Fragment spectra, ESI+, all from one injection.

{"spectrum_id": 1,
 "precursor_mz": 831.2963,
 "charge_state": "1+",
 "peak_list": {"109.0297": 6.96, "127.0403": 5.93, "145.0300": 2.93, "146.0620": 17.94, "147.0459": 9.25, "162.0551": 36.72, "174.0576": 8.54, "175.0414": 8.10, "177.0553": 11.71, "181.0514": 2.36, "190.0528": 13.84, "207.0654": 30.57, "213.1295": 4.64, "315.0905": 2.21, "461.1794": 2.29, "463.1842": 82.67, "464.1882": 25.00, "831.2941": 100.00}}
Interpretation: Tentative composition C41H48N2NaO15+. Another ion of the same compound would help confirm this. Eluted at 201 s.
Peaks: 162.0551 C9H8NO2+; 177.0553 C10H9O3+; 207.0654 C11H11O4+; 831.2941 precursor

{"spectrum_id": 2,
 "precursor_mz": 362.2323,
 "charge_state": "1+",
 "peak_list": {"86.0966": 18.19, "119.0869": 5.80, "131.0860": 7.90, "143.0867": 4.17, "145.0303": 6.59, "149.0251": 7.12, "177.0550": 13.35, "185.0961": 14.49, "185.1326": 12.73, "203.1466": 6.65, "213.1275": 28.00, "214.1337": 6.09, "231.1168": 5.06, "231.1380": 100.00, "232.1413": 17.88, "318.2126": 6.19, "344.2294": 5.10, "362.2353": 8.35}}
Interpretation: Likely formula C21H31NO4 ([M+H]+, ion C21H32NO4+). Eluted at 202 s.
Peaks: 86.0966 C5H12N+; 131.0860 C10H11+; 143.0867 C11H11+; 177.0550 C10H9O3+; 185.0961 C13H13O+; 185.1326 C14H17+; 213.1275 C15H17O+; 231.1168 C18H15+; 231.1380 C15H19O2+; 362.2353 precursor

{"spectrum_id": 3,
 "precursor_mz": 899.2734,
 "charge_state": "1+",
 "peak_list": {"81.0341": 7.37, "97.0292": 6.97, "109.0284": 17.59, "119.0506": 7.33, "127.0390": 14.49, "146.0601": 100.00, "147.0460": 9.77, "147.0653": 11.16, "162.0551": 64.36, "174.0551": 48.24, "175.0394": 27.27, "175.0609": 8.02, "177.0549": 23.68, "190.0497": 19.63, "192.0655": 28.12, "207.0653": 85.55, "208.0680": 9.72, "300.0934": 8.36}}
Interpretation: Low-mass fragments fit 97.0292 C5H5O2+, 81.0341 C5H5O+. Eluted at 202 s.

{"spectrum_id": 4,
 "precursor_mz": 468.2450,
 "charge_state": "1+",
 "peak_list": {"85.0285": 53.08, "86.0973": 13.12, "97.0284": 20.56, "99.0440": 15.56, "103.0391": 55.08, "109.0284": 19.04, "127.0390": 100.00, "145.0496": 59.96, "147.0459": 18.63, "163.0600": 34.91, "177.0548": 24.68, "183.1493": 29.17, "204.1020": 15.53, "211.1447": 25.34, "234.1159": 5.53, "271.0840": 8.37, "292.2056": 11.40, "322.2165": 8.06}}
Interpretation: Likely formula C20H34O11 ([M+NH4]+, ion C20H38NO11+). A better scan would help confirm this. Eluted at 203 s.
Peaks: 85.0285 C4H5O2+; 97.0284 C5H5O2+; 99.0440 C5H7O2+; 103.0391 C4H7O3+; 109.0284 C6H5O2+; 127.0390 C6H7O3+; 145.0496 C6H9O4+; 163.0600 C6H11O5+; 177.0548 C10H9O3+; 204.1020 C12H14NO2+

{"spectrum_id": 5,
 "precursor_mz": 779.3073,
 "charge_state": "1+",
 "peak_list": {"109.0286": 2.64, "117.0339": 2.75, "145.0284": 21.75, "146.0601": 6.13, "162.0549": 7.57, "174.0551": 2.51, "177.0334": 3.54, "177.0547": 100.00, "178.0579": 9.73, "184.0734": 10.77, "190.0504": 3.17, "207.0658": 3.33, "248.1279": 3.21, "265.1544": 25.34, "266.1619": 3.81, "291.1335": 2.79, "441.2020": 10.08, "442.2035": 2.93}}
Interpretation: Likely formula C40H46N2O14 ([M+H]+, ion C40H47N2O14+). Class: Cinnamic acids and derivatives. Eluted at 204 s.
Peaks: 145.0284 C9H5O2+; 146.0601 C9H8NO+; 162.0549 C9H8NO2+; 177.0547 C10H9O3+; 184.0734 C9H12O4+•; 265.1544 C14H21N2O3+; 441.2020 C24H29N2O6+

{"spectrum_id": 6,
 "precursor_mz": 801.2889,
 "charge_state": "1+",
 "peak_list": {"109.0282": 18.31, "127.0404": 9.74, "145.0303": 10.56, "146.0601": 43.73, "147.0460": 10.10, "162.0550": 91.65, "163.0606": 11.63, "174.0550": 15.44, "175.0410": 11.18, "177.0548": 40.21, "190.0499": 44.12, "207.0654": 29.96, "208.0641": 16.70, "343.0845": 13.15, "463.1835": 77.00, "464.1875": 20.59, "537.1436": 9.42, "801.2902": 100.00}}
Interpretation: Likely formula C40H46N2O14 ([M+Na]+, ion C40H46N2NaO14+). Another ion of the same compound would help confirm this. Eluted at 204 s.
Peaks: 109.0282 C6H5O2+; 146.0601 C9H8NO+; 162.0550 C9H8NO2+; 174.0550 C10H8NO2+; 177.0548 C10H9O3+; 190.0499 C10H8NO3+; 207.0654 C11H11O4+; 208.0641 C13H8N2O+•; 537.1436 C22H28NNaO13+•; 801.2902 precursor

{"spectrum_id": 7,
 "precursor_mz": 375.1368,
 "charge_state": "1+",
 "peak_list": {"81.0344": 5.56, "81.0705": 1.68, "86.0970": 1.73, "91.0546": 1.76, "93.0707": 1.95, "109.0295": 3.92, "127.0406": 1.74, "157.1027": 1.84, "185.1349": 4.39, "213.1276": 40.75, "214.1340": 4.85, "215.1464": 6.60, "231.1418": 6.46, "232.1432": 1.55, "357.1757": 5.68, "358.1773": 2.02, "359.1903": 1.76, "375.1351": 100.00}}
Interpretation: Likely formula C17H24N2O4S ([M+Na]+, ion C17H24N2NaO4S+). Class: Carboxylic acids and derivatives. Another ion of the same compound would help confirm this. Eluted at 205 s.
Peaks: 81.0344 C5H5O+; 81.0705 C6H9+; 86.0970 C5H12N+; 91.0546 C7H7+; 93.0707 C7H9+; 109.0295 C6H5O2+; 185.1349 C11H21S+; 375.1351 precursor

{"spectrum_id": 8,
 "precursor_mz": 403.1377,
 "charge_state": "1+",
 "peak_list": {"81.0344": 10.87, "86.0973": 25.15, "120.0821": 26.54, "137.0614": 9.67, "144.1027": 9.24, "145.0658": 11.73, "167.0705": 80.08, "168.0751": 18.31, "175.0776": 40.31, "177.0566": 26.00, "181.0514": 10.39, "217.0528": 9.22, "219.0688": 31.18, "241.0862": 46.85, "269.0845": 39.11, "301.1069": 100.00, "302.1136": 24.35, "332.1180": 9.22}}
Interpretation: Mass differences fit C6H10O5 to 241.0862. Low-mass fragments fit 144.1027 C7H14NO2+, 86.0973 C5H12N+, 81.0344 C5H5O+. Often a marker: 86.0973 (leucine or isoleucine immonium); isomers are possible. Eluted at 205 s.

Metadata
Species: Zea mays
Instrument: Q-Exactive
Preparation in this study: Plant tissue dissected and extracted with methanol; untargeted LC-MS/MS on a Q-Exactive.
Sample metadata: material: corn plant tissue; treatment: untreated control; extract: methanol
Project: Corn-Bacillus Interaction V
Keywords: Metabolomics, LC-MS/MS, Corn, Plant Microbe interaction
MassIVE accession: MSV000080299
